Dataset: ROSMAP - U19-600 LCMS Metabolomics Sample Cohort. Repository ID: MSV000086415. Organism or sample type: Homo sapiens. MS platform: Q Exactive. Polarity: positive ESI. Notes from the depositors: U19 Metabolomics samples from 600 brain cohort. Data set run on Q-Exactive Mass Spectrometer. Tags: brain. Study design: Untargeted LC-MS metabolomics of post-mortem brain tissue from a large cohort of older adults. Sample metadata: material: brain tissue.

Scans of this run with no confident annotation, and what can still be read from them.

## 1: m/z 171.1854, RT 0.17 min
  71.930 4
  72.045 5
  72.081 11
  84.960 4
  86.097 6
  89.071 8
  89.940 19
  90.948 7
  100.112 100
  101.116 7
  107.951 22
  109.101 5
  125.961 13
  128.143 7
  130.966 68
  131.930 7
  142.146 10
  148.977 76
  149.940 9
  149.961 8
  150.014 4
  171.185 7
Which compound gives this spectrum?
C10H23N2+; most likely C10H22N2 as [M+H]+. No structure assigned. Much of the strong signal is not assigned to this ion.

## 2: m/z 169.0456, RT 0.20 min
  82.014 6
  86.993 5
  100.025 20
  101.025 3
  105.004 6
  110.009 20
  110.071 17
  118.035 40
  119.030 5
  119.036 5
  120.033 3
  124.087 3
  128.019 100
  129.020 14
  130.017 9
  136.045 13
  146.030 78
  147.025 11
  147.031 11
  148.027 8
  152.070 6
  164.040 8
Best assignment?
Reads as magnesium adduct ion (MgC5H9N2O3+). This scan alone may not settle the call.

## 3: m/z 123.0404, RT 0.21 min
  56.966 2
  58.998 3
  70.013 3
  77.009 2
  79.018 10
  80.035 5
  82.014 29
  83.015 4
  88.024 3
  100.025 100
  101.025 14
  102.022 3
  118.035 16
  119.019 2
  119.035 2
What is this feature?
Reads as magnesium adduct ion (MgC4H7N2O+).

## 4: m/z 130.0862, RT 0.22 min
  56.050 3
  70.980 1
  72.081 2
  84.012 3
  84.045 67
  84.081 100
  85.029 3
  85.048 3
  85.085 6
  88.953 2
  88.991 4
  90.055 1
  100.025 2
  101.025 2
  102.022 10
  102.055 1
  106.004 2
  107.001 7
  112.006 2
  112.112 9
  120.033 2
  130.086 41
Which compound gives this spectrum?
C6H12NO2+; most likely C6H11NO2 as [M+H]+. No structure assigned. This scan alone may not settle the call.
Peak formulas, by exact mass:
m/z 84.045 C4H6NO+ loss of C2H6O
m/z 84.081 C5H10N+ loss of CH2O2
m/z 130.086 precursor
Chance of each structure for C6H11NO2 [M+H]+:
Pipecolic acid, O=C(O)C1CCCCN1: 32%
2-(prop-1-en-2-ylamino)propanoic acid, C=C(C)NC(C)C(=O)O: 7%
something else: 61%

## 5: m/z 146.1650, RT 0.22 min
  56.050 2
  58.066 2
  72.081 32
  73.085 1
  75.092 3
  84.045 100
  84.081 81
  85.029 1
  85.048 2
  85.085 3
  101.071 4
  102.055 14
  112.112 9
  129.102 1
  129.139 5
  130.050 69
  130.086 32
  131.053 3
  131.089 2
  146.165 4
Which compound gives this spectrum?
Ion formula C7H20N3+; adduct and structure open. Much of the strong signal is not assigned to this ion.

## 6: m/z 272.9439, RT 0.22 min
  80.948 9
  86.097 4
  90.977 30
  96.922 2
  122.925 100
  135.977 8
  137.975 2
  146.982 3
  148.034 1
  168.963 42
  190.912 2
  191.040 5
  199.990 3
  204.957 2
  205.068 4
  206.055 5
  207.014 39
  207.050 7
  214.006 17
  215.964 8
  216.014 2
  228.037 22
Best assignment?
Reads as inorganic or metal-containing ion.

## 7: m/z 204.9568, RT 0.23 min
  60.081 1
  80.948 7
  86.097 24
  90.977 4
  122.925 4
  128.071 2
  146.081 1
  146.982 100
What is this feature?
Reads as inorganic or metal-containing ion. This scan alone may not settle the call.

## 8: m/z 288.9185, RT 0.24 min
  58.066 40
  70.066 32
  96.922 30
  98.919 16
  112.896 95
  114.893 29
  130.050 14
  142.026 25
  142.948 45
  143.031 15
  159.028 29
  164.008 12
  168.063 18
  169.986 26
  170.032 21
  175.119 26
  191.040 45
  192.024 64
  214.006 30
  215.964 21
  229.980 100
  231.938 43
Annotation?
Reads as inorganic or metal-containing ion. This scan alone may not settle the call.

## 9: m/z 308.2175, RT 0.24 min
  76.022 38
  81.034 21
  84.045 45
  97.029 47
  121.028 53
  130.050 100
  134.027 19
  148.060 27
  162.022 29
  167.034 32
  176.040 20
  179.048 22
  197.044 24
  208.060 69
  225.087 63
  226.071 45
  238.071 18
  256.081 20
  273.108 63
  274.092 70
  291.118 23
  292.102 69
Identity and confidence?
Best ion formula, uncertain: C13H30N3O5+. The call may need more than this one scan. Much of the strong signal is not assigned to this ion.

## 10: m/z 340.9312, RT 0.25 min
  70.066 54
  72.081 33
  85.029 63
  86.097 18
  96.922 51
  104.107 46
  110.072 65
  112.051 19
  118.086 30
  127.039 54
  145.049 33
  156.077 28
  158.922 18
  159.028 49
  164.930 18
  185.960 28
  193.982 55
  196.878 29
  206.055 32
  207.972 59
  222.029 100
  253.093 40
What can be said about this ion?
Fragments with one fitting formula: 127.039 C6H7O3+, 118.086 C5H12NO2+, 112.051 C4H6N3O+, 110.072 C5H8N3+, 104.107 C5H14NO+, 86.097 C5H12N+, 85.029 C4H5O2+, 72.081 C4H10N+. Commonly read as 110.072 (histidine immonium), 104.107 (choline), 86.097 (leucine or isoleucine immonium), though other structures fit. No formula scored well. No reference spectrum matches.

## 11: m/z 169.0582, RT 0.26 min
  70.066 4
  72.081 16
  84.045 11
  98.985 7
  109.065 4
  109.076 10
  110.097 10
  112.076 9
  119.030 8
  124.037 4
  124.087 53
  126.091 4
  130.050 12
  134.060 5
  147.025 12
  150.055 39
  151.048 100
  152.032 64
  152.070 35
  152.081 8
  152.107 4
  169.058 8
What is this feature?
[M+Na]+ of C5H10N2O3; best candidate, uncertain: Glutamine, NC(=O)CCC(N)C(=O)O.
Peak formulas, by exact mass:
m/z 72.081 C4H10N+ loss of CNNaO3
m/z 84.045 C4H6NO+ loss of CH4NNaO2
m/z 124.037 C4H7NNaO2+ loss of CH3NO
m/z 130.050 C5H8NO3+ loss of H2NNa
m/z 151.048 C5H8N2NaO2+ loss of H2O
m/z 152.032 C5H7NNaO3+ loss of NH3
m/z 169.058 precursor
Chance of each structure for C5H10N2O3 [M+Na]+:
Glutamine, NC(=O)CCC(N)C(=O)O: 58%
something else: 42%

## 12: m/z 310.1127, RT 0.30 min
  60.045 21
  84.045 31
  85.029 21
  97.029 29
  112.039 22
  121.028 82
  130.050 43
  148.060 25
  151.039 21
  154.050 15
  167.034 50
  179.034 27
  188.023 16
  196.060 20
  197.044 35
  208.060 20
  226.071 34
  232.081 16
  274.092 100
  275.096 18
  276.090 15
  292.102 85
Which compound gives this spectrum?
[M+H]+ of C11H19NO9; best candidate, uncertain: N-acetylneuraminate, CC(=O)NC1C(O)CC(O)(C(=O)O)OC1C(O)C(O)CO. Class: Organooxygen compounds.
Peak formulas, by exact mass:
m/z 60.045 C2H6NO+
m/z 84.045 C4H6NO+
m/z 85.029 C4H5O2+
m/z 97.029 C5H5O2+
m/z 112.039 C5H6NO2+
m/z 121.028 C7H5O2+
m/z 130.050 C5H8NO3+
m/z 148.060 C5H10NO4+
m/z 151.039 C8H7O3+
m/z 154.050 C7H8NO3+
m/z 167.034 C8H7O4+
m/z 179.034 C9H7O4+
m/z 196.060 C9H10NO4+
m/z 197.044 C9H9O5+
m/z 208.060 C10H10NO4+
m/z 226.071 C10H12NO5+ loss of CH8O4
m/z 232.081 C9H14NO6+ loss of C2H6O3
m/z 274.092 C11H16NO7+ loss of 2 H2O
m/z 292.102 C11H18NO8+ loss of H2O
Chance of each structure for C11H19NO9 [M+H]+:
N-acetylneuraminate, CC(=O)NC1C(O)CC(O)(C(=O)O)OC1C(O)C(O)CO: 62%
Aceneuramic acid, CC(=O)NC(C(O)CC(=O)C(=O)O)C(O)C(O)C(O)CO: 8%
CC(=O)NC(C(O)C(O)CO)C1OC(O)(C(=O)O)CC1O: 4%
CC(=O)NC1C(O)CC2(OC1C(O)C(O)CO)OC2(O)O: 3%
something else: 23%

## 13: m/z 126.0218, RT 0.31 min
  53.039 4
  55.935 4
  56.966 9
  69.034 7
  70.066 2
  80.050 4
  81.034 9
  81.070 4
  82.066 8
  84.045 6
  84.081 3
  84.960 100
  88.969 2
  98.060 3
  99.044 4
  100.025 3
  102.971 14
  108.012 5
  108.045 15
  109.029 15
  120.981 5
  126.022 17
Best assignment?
Ion formula C2H8NO3S+; adduct and structure open. Much of the strong signal is not assigned to this ion.

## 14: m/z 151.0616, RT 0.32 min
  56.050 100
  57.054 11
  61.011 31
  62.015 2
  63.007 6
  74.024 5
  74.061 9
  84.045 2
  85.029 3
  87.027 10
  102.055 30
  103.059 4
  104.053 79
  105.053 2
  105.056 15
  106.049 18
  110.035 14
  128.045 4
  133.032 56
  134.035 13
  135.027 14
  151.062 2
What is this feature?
Best ion formula, uncertain: C6H7N4O+. Much of the strong signal is not assigned to this ion.

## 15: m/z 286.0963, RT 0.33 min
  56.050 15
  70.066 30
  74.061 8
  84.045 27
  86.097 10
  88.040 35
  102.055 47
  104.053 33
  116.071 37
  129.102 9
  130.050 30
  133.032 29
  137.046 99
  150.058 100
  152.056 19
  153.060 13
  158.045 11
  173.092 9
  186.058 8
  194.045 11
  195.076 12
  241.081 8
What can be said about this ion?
Fragments with one fitting formula: 173.092 C7H13N2O3+, 137.046 C5H5N4O+, 130.050 C5H8NO3+, 129.102 C6H13N2O+, 116.071 C5H10NO2+, 102.055 C4H8NO2+, 88.040 C3H6NO2+, 86.097 C5H12N+, 84.045 C4H6NO+. Commonly read as 84.045 (glutamate or glutamine fragment), though other structures fit. Tentative formulas, best first: C10H16N5O3S+ 0.37. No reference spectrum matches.

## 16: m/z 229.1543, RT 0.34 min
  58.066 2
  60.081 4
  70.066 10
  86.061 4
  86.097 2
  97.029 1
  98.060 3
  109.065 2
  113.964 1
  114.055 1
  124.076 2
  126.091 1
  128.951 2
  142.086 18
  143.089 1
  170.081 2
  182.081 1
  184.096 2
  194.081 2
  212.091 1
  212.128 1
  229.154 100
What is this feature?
[M]+ of C11H21N2O3, probably Tmap, CC(C(=O)N1CCCC1C(=O)[O-])[N+](C)(C)C.
Peak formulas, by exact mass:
m/z 58.066 C3H8N+
m/z 60.081 C3H10N+ protonated trimethylamine
m/z 70.066 C4H8N+ pyrrolinium (proline/pyrrolidine immonium)
m/z 86.061 C4H8NO+
m/z 86.097 C5H12N+
m/z 97.029 C5H5O2+
m/z 98.060 C5H8NO+
m/z 109.065 C7H9O+
m/z 114.055 C5H8NO2+
m/z 124.076 C7H10NO+
m/z 126.091 C7H12NO+
m/z 142.086 C7H12NO2+ loss of C4H9NO
m/z 170.081 C8H12NO3+ loss of C3H9N
m/z 184.096 C9H14NO3+ loss of C2H7N
m/z 212.128 C11H18NO3+ loss of NH3
m/z 229.154 precursor
Chance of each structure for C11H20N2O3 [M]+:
Tmap, CC(C(=O)N1CCCC1C(=O)[O-])[N+](C)(C)C: 77%
something else: 23%

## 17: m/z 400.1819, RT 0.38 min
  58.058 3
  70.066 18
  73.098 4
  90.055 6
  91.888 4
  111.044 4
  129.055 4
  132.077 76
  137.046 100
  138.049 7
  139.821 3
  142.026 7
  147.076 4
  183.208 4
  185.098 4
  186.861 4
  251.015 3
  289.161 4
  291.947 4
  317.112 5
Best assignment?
Fragments with one fitting formula: 137.046 C5H5N4O+, 90.055 C3H8NO2+. No formula scored well. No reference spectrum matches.

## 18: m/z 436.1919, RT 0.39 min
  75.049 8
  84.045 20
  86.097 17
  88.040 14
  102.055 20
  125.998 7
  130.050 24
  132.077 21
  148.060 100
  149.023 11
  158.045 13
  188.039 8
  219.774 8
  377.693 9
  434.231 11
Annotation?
Fragments with one fitting formula: 149.023 C8H5O3+, 130.050 C5H8NO3+, 102.055 C4H8NO2+, 88.040 C3H6NO2+, 86.097 C5H12N+, 84.045 C4H6NO+. Commonly read as 86.097 (leucine or isoleucine immonium), 84.045 (glutamate or glutamine fragment), though other structures fit. No formula scored well. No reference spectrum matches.

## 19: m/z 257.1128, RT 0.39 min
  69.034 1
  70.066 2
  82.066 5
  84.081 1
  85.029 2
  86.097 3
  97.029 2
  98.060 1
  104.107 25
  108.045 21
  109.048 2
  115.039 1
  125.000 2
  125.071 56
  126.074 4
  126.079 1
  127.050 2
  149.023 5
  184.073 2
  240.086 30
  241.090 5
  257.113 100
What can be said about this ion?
[M+H]+ of C11H16N2O5; best candidate, uncertain: 1-(beta-Ribofuranosyl)-1,4-dihydronicotinamide, NC(=O)C1=CN(C2OC(CO)C(O)C2O)C=CC1. Class: Organooxygen compounds.
Peak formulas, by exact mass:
m/z 82.066 C5H8N+
m/z 86.097 C5H12N+
m/z 97.029 C5H5O2+
m/z 104.107 C5H14NO+
m/z 108.045 C6H6NO+
m/z 125.071 C6H9N2O+
m/z 149.023 C8H5O3+
m/z 240.086 C11H14NO5+ loss of NH3
m/z 257.113 precursor
Chance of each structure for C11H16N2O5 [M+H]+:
1-(beta-Ribofuranosyl)-1,4-dihydronicotinamide, NC(=O)C1=CN(C2OC(CO)C(O)C2O)C=CC1: 53%
O=C(NC1OC(CO)C(O)C1O)C1=CN=CCC1: 4%
something else: 43%

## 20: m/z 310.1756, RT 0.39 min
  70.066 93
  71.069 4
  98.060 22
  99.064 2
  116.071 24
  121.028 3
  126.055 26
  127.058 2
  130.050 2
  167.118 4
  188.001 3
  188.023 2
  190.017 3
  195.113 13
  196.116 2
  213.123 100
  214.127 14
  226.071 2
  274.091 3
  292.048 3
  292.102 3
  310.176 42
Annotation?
[M+H]+ of C15H23N3O4; probably Pro-Pro-Pro, O=C(O)C1CCCN1C(=O)C1CCCN1C(=O)C1CCCN1 or a near isomer.
Peak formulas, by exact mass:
m/z 70.066 C4H8N+
m/z 98.060 C5H8NO+
m/z 116.071 C5H10NO2+
m/z 126.055 C6H8NO2+
m/z 167.118 C9H15N2O+
m/z 195.113 C10H15N2O2+
m/z 213.123 C10H17N2O3+ loss of C5H7NO
m/z 310.176 precursor
Chance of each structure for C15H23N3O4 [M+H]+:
Pro-Pro-Pro, O=C(O)C1CCCN1C(=O)C1CCCN1C(=O)C1CCCN1: 78%
something else: 22%

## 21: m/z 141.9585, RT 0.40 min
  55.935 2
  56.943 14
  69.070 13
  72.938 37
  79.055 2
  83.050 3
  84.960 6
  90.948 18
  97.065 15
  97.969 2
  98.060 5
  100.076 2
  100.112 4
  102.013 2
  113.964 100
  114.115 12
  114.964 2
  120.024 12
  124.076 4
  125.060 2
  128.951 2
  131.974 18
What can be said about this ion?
Reads as inorganic or metal-containing ion.

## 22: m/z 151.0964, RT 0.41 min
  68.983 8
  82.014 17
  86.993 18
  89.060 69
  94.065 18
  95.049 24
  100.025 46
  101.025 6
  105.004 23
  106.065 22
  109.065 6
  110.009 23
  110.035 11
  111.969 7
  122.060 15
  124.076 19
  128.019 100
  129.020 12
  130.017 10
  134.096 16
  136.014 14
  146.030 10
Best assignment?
Ion formula C6H15O4+; adduct and structure open. Much of the strong signal is not assigned to this ion.
